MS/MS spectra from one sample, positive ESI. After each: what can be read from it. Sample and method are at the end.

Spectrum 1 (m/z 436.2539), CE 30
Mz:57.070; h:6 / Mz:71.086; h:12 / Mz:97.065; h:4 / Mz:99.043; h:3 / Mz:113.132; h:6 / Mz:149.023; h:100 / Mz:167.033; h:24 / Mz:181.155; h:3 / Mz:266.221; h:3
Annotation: Low-mass fragments fit 113.132 C8H17+, 71.086 C5H11+, 57.070 C4H9+. The spectrum may be mixed. Eluted at 335 s.

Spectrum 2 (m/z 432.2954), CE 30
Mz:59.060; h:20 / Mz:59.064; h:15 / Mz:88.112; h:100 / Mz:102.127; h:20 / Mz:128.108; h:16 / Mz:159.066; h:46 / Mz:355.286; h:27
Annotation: Ion formula probably C22H42NO7+. This scan alone may not settle the call. The spectrum may be mixed. Eluted at 335 s.

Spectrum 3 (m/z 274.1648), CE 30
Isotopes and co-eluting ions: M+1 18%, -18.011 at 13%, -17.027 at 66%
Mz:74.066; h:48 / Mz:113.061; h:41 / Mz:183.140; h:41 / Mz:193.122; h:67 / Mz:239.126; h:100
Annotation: Ion formula probably C13H24NO5+. This scan alone may not settle the call. Eluted at 335 s.

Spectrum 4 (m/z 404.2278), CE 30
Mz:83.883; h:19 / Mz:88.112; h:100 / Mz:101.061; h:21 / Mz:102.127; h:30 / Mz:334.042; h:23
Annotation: Low-mass fragments fit 102.127 C6H16N+, 88.112 C5H14N+. The spectrum may be mixed. Eluted at 335 s.

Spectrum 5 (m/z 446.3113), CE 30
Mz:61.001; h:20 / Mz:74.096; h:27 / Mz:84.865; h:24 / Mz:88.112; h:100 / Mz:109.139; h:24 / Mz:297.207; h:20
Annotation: Tentative formulas, best first: C23H44NO7+ (score 0.53, explains 58%). If C23H44NO7+: assigned ions: 88.112 C5H14N+, 74.096 C4H12N+. The spectrum may be mixed. Eluted at 335 s.

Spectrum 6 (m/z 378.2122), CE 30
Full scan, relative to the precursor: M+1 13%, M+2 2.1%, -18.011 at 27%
Mz:57.033; h:68; ion:C3H5O+ / Mz:59.049; h:52; ion:C3H7O+ / Mz:71.049; h:58; ion:C4H7O+ / Mz:85.064; h:59; ion:C5H9O+ / Mz:88.111; h:55 / Mz:97.065; h:100; ion:C6H9O+ / Mz:99.044; h:99; ion:C5H7O2+ / Mz:101.060; h:78; ion:C5H9O2+ / Mz:123.080; h:70; ion:C8H11O+ / Mz:161.915; h:50 / Mz:309.809; h:53
Annotation: Ion formula probably C17H32NO8+. This scan alone may not settle the call. Eluted at 336 s.

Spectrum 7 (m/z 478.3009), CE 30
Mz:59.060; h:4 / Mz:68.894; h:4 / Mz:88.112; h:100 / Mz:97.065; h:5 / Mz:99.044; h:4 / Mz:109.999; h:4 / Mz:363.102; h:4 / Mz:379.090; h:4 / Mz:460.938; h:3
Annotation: Low-mass fragments fit 88.112 C5H14N+. Tentative formulas, best first: C23H44NO9+ (score 0.57, explains 63%). The spectrum may be mixed. Eluted at 336 s.

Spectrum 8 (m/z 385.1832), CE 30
Mz:75.909; h:47 / Mz:88.112; h:70 / Mz:97.065; h:100; ion:C6H9O+ / Mz:109.065; h:56; ion:C7H9O+ / Mz:163.956; h:51
Annotation: Ion formula probably C17H30NaO8+. Another ion of the same compound would help confirm this. The spectrum may be mixed. Eluted at 336 s.

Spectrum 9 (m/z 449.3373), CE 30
Mz:58.053; h:19 / Mz:59.060; h:100; ion:C2H7N2+ / Mz:88.112; h:35; ion:C5H14N+ / Mz:99.044; h:17; ion:C5H7O2+ / Mz:140.179; h:18 / Mz:159.192; h:14
Annotation: Ion formula probably C26H45N2O4+. This scan alone may not settle the call. The spectrum may be mixed. Eluted at 337 s.

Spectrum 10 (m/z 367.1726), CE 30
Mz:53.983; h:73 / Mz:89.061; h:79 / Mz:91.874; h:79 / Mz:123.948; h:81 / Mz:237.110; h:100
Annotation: Ion formula probably C17H28NaO7+. Another ion of the same compound would help confirm this. Some main peaks are unassigned, so the spectrum may be mixed. The spectrum may be mixed. Eluted at 337 s.

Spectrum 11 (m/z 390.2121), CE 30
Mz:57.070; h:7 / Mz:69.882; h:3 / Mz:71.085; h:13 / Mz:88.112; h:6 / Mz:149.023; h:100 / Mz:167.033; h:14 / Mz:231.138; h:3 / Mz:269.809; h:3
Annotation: Low-mass fragments fit 88.112 C5H14N+, 71.085 C5H11+, 57.070 C4H9+. The spectrum may be mixed. Eluted at 337 s.

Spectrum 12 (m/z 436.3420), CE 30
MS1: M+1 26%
Mz:57.070; h:10; ion:C4H9+ / Mz:71.085; h:16; ion:C5H11+ / Mz:113.132; h:5; ion:C8H17+ / Mz:149.023; h:100; ion:C8H5O3+ / Mz:167.034; h:26; ion:C8H7O4+ / Mz:175.831; h:4 / Mz:269.004; h:3 / Mz:277.958; h:4 / Mz:301.376; h:3 / Mz:356.314; h:4
Annotation: C26H46NO4+; most likely C26H42O4 as [M+NH4]+. No structure assigned. Eluted at 337 s.
Candidates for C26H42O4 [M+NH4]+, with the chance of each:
  Dinonyl phthalate, CCCCCCCCCOC(=O)c1ccccc1C(=O)OCCCCCCCCC 11%
  Octyl decyl phthalate, CCCCCCCCCCOC(=O)c1ccccc1C(=O)OCCCCCCCC 5%
  1-O-heptyl 2-O-undecyl benzene-1,2-dicarboxylate, CCCCCCCCCCCOC(=O)c1ccccc1C(=O)OCCCCCCC 4%
  bis(2-ethylheptyl) benzene-1,2-dicarboxylate, CCCCCC(CC)COC(=O)c1ccccc1C(=O)OCC(CC)CCCCC 3%
  other 77%

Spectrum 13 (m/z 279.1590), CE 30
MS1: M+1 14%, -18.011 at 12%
Mz:57.070; h:4; ion:C4H9+ / Mz:149.023; h:100; ion:C8H5O3+ (loss of C8H18O)
Annotation: C16H23O4+; most likely C16H22O4 as [M+H]+. No structure assigned. Class: Benzene and substituted derivatives. Eluted at 337 s.
Candidates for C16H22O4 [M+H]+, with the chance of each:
  Dibutyl phthalate, CCCCOC(=O)c1ccccc1C(=O)OCCCC 26%
  Diisobutyl phthalate, CC(C)COC(=O)c1ccccc1C(=O)OCC(C)C 8%
  Octyl hydrogen phthalate, CCCCCCCCOC(=O)c1ccccc1C(=O)O 4%
  other 62%

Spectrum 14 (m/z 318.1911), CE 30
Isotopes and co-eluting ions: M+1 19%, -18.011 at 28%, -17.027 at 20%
Mz:74.097; h:29 / Mz:76.917; h:30 / Mz:97.065; h:63; ion:C6H9O+ / Mz:99.044; h:100; ion:C5H7O2+ / Mz:101.059; h:44; ion:C5H9O2+ / Mz:113.059; h:36; ion:C6H9O2+ / Mz:115.075; h:45; ion:C6H11O2+ / Mz:123.080; h:44; ion:C8H11O+ (loss of C7H17NO5) / Mz:133.146; h:32 / Mz:220.127; h:33
Annotation: Ion formula probably C15H28NO6+. Eluted at 338 s.

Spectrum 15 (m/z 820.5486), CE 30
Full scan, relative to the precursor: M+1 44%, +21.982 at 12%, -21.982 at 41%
Mz:86.096; h:3 / Mz:123.117; h:8; ion:C9H15+ / Mz:166.159; h:8; ion:C11H20N+ / Mz:184.073; h:100; ion:C5H15NO4P+ / Mz:184.169; h:4 / Mz:202.106; h:6; ion:C9H16NO4+ / Mz:216.122; h:9; ion:C10H18NO4+ / Mz:217.126; h:2 / Mz:284.186; h:4 / Mz:285.184; h:3 / Mz:298.202; h:2 / Mz:367.260; h:5; ion:C18H40O5P+ / Mz:368.264; h:3 / Mz:485.285; h:3 / Mz:637.476; h:2 / Mz:801.037; h:5 / Mz:801.537; h:3 / Mz:802.042; h:5 / Mz:820.548; h:3; ion:precursor
Annotation: Probably PC 38:7;O, C46H78NO9P, as [M+H]+. Eluted at 338 s.

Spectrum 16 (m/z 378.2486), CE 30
Mz:55.054; h:52; ion:C4H7+ / Mz:57.033; h:61; ion:C3H5O+ / Mz:59.060; h:60 / Mz:71.050; h:39; ion:C4H7O+ / Mz:75.890; h:36 / Mz:97.065; h:100; ion:C6H9O+ / Mz:99.044; h:75; ion:C5H7O2+ / Mz:101.060; h:55; ion:C5H9O2+ / Mz:123.080; h:42; ion:C8H11O+ / Mz:229.866; h:36
Annotation: Composition C18H36NO7+; not identified further. This scan alone may not settle the call. The spectrum may be mixed. Eluted at 338 s.

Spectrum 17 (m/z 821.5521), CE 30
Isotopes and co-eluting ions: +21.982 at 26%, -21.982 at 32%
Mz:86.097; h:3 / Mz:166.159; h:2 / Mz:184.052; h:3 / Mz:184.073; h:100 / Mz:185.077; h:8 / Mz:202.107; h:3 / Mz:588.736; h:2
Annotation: Probably PC 38:7;O, C46H78NO9P, as [M+H]+. The selected precursor is its M+1 isotope peak. Eluted at 338 s.

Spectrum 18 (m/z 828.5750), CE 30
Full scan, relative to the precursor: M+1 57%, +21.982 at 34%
Mz:125.001; h:2 / Mz:184.052; h:4 / Mz:184.073; h:100; ion:C5H15NO4P+ / Mz:185.077; h:3
Annotation: Ion formula probably C45H83NO10P+. Another ion of the same compound would help confirm this. Eluted at 338 s.

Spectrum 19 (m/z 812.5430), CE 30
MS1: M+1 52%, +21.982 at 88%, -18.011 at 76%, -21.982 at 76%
Mz:184.073; h:100; ion:C5H15NO4P+ / Mz:307.099; h:4 / Mz:435.786; h:3 / Mz:623.498; h:4 / Mz:647.329; h:4 / Mz:812.538; h:4; ion:precursor
Annotation: C44H79NO10P+; most likely C44H78NO10P as [M+H]+. No structure assigned. Class: Glycerophospholipids. Eluted at 338 s.

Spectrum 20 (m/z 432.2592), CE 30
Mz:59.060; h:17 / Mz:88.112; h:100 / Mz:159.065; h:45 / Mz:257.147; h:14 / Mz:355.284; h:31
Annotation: Low-mass fragments fit 88.112 C5H14N+, 59.060 C2H7N2+. The spectrum may be mixed. Eluted at 338 s.

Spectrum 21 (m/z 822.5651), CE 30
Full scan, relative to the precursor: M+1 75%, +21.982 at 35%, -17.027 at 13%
Mz:86.096; h:4 / Mz:184.042; h:2 / Mz:184.052; h:3 / Mz:184.073; h:100; ion:C5H15NO4P+ / Mz:185.077; h:5 / Mz:639.473; h:2
Annotation: Probably PC 38:6;O, C46H80NO9P, as [M+H]+. Eluted at 338 s.

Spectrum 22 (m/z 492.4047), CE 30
Mz:59.060; h:17 / Mz:74.096; h:11; ion:C4H12N+ / Mz:88.112; h:20; ion:C5H14N+ / Mz:102.128; h:100; ion:C6H16N+ / Mz:132.068; h:11 / Mz:148.829; h:11
Annotation: Ion formula probably C30H54NO4+. The spectrum may be mixed. Eluted at 338 s.

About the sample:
Source: Caenorhabditis elegans
Instrument: Thermo Orbitrap ID-X Tribrid
Method: positive mode lipidomics, C18
Time: day 1 adult
Material: whole worms (day 1 adults)
Medium: NGM plates with OP50, 51 mM NaCl
Genotype: osm-8(dr170) mutant
Sample: sample source: C.Elegans tissue
Project: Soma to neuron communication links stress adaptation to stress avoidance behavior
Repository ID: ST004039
